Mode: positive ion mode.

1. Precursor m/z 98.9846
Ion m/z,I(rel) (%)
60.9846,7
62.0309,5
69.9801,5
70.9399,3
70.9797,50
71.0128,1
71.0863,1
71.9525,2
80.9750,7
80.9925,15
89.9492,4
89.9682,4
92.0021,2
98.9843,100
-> Reads as inorganic or metal-containing ion. RT 9 s.

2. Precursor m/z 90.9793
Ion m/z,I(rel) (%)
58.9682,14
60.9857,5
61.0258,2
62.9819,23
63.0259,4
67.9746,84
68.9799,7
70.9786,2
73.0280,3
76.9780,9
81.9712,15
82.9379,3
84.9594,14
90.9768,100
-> Reads as inorganic or metal-containing ion. RT 33 s.

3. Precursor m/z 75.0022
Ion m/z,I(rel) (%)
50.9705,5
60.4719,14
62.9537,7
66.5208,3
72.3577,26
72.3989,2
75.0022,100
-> Reads as inorganic or metal-containing ion. A better scan would help confirm this. RT 11 s.

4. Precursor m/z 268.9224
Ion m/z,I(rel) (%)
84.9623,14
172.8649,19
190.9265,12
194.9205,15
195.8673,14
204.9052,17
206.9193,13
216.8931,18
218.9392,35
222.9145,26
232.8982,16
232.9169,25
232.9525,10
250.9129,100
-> Reads as inorganic or metal-containing ion. RT 18 s.

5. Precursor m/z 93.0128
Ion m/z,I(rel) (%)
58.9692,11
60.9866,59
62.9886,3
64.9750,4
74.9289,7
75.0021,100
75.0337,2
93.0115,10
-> Mass differences fit H2O to 75.0021, CH4O to 60.9866. RT 4 s.

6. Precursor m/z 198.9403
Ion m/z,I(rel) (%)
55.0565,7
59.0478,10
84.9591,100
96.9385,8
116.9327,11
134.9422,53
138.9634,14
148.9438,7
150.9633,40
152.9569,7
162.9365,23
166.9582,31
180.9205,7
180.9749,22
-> Reads as inorganic or metal-containing ion. RT 19 s.

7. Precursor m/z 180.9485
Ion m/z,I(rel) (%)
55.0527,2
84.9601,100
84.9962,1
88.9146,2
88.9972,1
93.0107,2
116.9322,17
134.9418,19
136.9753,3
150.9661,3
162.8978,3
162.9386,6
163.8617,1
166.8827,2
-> Reads as inorganic or metal-containing ion. RT 35 s.

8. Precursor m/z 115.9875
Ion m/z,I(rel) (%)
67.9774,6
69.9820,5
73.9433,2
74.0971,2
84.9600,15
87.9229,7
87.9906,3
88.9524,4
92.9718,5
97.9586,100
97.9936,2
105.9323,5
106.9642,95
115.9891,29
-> Reads as inorganic or metal-containing ion. RT 23 s.

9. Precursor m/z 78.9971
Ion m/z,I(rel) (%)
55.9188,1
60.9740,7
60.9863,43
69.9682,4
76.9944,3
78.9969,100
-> Reads as inorganic or metal-containing ion. RT 10 s.

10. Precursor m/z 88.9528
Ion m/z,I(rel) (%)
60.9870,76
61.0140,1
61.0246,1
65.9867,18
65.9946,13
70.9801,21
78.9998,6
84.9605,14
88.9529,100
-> Reads as inorganic or metal-containing ion. RT 6 s.

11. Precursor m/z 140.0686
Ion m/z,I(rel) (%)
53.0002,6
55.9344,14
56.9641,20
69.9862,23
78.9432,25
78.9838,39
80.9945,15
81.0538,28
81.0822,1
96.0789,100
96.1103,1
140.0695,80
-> Best ion formula, uncertain: C5H11NNaO2+. RT 5 s.

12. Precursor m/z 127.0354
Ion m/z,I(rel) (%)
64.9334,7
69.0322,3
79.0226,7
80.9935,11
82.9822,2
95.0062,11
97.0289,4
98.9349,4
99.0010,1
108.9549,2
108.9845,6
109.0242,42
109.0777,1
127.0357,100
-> Probably not a sample metabolite as such: magnesium adduct ion, MgC3H7N2O2+. A better scan would help confirm this. RT 7 s.

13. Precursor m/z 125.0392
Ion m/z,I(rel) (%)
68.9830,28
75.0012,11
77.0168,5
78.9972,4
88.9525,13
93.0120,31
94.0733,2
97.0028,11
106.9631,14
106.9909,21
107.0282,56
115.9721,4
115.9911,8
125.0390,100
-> Probably not a sample metabolite as such: aluminium adduct ion, AlC2H10O4+. RT 10 s.

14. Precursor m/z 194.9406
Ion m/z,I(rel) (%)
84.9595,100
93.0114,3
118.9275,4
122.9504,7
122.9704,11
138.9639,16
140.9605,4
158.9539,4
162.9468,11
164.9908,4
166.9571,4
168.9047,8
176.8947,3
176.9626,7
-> Reads as inorganic or metal-containing ion. RT 20 s.

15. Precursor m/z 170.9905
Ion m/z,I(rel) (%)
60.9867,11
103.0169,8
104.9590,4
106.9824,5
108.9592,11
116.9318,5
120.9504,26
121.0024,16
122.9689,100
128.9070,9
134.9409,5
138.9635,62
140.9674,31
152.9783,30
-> Reads as inorganic or metal-containing ion. RT 36 s.

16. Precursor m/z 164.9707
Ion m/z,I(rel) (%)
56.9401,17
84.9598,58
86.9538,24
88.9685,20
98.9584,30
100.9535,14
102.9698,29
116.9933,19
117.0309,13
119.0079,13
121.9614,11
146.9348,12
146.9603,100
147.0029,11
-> Reads as inorganic or metal-containing ion. RT 7 s.

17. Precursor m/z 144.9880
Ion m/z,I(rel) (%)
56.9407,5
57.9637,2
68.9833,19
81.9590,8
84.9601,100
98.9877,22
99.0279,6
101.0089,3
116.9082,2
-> Reads as inorganic or metal-containing ion. RT 11 s.

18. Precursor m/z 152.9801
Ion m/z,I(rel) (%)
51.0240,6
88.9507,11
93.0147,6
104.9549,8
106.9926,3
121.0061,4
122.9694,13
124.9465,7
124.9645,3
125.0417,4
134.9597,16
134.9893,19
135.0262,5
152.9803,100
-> Reads as inorganic or metal-containing ion. RT 15 s.

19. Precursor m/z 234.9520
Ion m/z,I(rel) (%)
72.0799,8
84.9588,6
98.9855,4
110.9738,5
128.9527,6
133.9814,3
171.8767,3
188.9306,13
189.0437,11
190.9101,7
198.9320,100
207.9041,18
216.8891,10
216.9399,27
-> Reads as inorganic or metal-containing ion. RT 14 s.

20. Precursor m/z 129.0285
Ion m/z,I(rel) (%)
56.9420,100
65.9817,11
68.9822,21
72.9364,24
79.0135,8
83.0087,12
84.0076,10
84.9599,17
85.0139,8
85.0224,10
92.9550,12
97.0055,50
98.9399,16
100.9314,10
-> Reads as inorganic or metal-containing ion. A better scan would help confirm this. RT 18 s.

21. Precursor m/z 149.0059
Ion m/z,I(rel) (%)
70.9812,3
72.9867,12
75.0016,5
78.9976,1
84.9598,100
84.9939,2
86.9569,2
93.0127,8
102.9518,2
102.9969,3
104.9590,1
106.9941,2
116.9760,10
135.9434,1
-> Reads as inorganic or metal-containing ion. RT 5 s.

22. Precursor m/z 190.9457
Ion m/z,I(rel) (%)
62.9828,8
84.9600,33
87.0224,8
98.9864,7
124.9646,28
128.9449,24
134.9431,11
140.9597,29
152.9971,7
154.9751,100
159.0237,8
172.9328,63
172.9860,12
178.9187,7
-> Reads as inorganic or metal-containing ion. RT 22 s.

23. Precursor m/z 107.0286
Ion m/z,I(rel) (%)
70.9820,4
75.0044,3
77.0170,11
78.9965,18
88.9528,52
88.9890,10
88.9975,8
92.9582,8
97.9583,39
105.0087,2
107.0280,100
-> Mass differences fit C2H4 to 78.9965, CH2O to 77.0170. RT 5 s.

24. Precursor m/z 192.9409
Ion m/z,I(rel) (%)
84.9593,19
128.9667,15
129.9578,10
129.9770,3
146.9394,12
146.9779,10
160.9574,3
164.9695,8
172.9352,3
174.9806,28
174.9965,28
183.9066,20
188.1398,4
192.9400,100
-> Reads as inorganic or metal-containing ion. RT 13 s.

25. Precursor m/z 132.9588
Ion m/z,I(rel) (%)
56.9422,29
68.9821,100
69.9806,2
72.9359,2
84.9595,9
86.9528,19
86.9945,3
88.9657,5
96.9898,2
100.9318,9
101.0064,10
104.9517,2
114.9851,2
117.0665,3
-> Reads as inorganic or metal-containing ion. RT 38 s.

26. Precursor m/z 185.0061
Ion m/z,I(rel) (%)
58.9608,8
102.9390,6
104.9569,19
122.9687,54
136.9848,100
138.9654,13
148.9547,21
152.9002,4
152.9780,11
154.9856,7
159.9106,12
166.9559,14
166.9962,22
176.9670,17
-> Reads as inorganic or metal-containing ion. RT 13 s.

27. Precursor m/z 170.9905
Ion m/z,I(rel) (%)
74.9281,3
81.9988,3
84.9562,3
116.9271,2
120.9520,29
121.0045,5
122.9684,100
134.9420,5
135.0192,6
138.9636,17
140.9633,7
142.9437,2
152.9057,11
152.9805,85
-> Reads as inorganic or metal-containing ion. RT 4 s.

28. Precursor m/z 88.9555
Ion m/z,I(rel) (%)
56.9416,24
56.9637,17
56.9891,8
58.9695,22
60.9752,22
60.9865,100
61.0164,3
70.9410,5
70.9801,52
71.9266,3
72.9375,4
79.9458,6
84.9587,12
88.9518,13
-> Reads as inorganic or metal-containing ion. RT 31 s.

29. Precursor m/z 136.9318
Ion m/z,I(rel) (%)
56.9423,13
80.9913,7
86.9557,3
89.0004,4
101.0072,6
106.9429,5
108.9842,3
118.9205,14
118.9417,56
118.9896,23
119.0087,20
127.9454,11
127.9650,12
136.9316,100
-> Reads as inorganic or metal-containing ion. A better scan would help confirm this. RT 26 s.

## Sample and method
Source: Mus musculus
Instrument: 6545 Q-TOF LC/MS
Study design: Bronchoalveolar lavage fluid from mice with or without induced acute respiratory distress syndrome (ARDS) was profiled by untargeted LC-MS/MS. ARDS mice received sham, LPS, or engineered extracellular vesicles (IL4 or IL10) treatments, compared with healthy controls.
Preparation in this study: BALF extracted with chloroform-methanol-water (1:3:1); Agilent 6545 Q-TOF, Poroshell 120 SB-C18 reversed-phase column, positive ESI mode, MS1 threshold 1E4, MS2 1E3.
Health: healthy
Extract: chloroform-methanol-water (1:3:1)
Latitude and longitude as deposited: 40.00 N, 83.02 W
Treatment: no ARDS, untreated
Material: bronchoalveolar lavage fluid
Dataset: Untargeted metabolomics of mice BALF (treatment of ARDS with EVs) (POS mode 1E4 1E3)
Repository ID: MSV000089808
